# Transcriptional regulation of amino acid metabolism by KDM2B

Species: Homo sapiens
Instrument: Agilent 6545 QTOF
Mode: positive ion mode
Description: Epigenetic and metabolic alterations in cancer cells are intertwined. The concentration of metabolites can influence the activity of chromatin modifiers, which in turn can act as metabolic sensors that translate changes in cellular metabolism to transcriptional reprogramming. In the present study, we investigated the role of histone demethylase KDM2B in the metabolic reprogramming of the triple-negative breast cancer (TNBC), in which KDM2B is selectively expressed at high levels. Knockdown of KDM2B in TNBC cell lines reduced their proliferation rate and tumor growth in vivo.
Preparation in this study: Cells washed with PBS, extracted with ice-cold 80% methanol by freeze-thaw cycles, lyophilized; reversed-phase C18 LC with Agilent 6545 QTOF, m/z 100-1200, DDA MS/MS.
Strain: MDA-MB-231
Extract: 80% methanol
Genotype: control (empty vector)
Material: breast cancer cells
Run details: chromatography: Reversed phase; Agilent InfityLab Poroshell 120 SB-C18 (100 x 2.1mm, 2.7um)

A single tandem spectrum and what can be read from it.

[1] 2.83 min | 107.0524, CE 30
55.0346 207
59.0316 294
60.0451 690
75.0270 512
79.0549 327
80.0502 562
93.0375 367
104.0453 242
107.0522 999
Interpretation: Tentative composition C4H11OS+. A better scan would help confirm this.
